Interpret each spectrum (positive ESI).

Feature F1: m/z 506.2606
85.0291:2
119.0857:13 = C9H11+
133.1012:20 = C10H13+
135.1166:8 = C10H15+
175.1480:100 = C13H19+
193.1587:8 = C13H21O+
309.1704:7 = C17H25O5+
335.3173:4
Assignment: Ion formula probably C23H40NO11+. A better scan would help confirm this. Estimated probability 0.78. Observed at 307 s.

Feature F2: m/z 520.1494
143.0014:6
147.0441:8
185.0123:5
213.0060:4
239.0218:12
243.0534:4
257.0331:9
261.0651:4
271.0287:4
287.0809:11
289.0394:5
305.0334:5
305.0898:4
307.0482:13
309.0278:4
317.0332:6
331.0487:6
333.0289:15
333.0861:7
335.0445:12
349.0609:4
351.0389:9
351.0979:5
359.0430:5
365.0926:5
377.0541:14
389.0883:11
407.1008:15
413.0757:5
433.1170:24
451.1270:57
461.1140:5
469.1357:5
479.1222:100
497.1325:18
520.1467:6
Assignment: Candidate ion formulas, none certain: C21H30NO12S+ 0.50. Assuming C21H30NO12S+: assigned ions: 479.1222 C19H27O12S+, 461.1140 C19H25O11S+, 451.1270 C18H27O11S+, 433.1170 C18H25O10S+, 413.0757 C14H21O12S+, 407.1008 C16H23O10S+, 389.0883 C19H17O9+, 377.0541 C14H17O10S+, 359.0430 C14H15O9S+, 351.0389 C12H15O10S+, 349.0609 C13H17O9S+, 335.0445 C12H15O9S+, 333.0861 C10H21O10S+, 333.0289 C12H13O9S+, 331.0487 C13H15O8S+, 317.0332 C12H13O8S+, 307.0482 C11H15O8S+, 305.0898 C9H21O9S+, 305.0334 C11H13O8S+, 287.0809 C9H19O8S+, 257.0331 C7H13O8S+, 239.0218 C7H11O7S+, 185.0123 C4H9O6S+, 147.0441 C9H7O2+, 143.0014 C2H7O5S+. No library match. Observed at 345 s.

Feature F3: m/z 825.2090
69.0342:25 = C4H5O+
71.0496:10 = C4H7O+
82.8994:6
83.0499:36 = C5H7O+
85.0290:75 = C4H5O2+
97.0289:10 = C5H5O2+
111.0444:66 = C6H7O2+
127.0391:26 = C6H7O3+
129.0547:59 = C6H9O3+
145.0496:33 = C6H9O4+
201.0223:6
201.0396:26 = C8H9O6+
231.0501:26 = C9H11O7+
257.1017:69 = C12H17O6+
275.1136:9 = C12H19O7+
303.0497:100 = C15H11O7+
335.3649:15
335.4060:19
345.3073:7
Assignment: Ion formula probably C36H41O22+. Class: Flavonoids. Estimated probability 0.80. Observed at 358 s.

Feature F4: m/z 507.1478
55.9578:2
82.9109:4
82.9197:3
96.0638:4
249.9193:4
313.0889:64 = C12H18NaO8+
335.2948:4
335.3300:11
335.3663:6
335.3954:3
367.7645:4
424.2669:3
500.1771:4
507.1473:100 = C22H28NaO12+ precursor
Assignment: Ion formula probably C22H28NaO12+. Estimated probability 0.61. Observed at 373 s.

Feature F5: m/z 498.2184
57.0707:6 = C4H9+
72.9978:5
81.0340:10 = C5H5O+
85.0289:15 = C4H5O2+
89.0238:100 = C3H5O3+
97.0288:23 = C5H5O2+
99.0448:6 = C5H7O2+
108.0449:12
109.0288:58 = C6H5O2+
126.0549:8
127.0391:46 = C6H7O3+
133.0129:7 = C4H5O5+
135.0288:9 = C4H7O5+
145.0503:6 = C6H9O4+
145.0856:13 = C7H13O3+
173.0811:30 = C8H13O4+
191.0911:34 = C8H15O5+
255.0872:11 = C12H15O6+
272.1125:8 = C12H18NO6+
273.0958:7 = C12H17O7+
290.1244:9 = C12H20NO7+
335.3483:18
335.4092:12
358.8397:6
485.9886:7
Assignment: Ion formula probably C20H36NO13+. Estimated probability 0.68. Observed at 382 s.

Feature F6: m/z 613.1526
77.9830:5
81.8744:6
82.9026:11
94.0704:5
185.0428:8 = C6H10NaO5+
308.0305:8
312.0977:7
321.7189:7
327.1044:100 = C13H20NaO8+
335.3122:15
335.3516:21
335.4162:7
351.3846:8
453.0773:9 = C21H18NaO10+
510.5312:9
515.5889:7
544.4090:7
613.1532:53 = C28H30NaO14+ precursor
Assignment: Ion formula probably C28H30NaO14+. Estimated probability 0.79. Observed at 383 s.

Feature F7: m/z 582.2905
75.0446:5 = C3H7O2+
131.1068:7 = C7H15O2+
135.0804:79 = C9H11O+
161.0443:2
171.0288:3
173.0960:42 = C12H13O+
175.1113:3
191.1065:7 = C12H15O2+
207.0501:15 = C7H11O7+
209.1173:7 = C12H17O3+
265.1796:100 = C16H25O3+
323.1133:8 = C16H19O7+
341.1230:78 = C16H21O8+
Assignment: Ion formula probably C29H44NO11+. Another ion of the same compound would help confirm this. Estimated probability 0.71. Observed at 443 s.

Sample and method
Organism or sample type: Rumex scutatus
Mass spectrometer: Orbitrap Fusion
Study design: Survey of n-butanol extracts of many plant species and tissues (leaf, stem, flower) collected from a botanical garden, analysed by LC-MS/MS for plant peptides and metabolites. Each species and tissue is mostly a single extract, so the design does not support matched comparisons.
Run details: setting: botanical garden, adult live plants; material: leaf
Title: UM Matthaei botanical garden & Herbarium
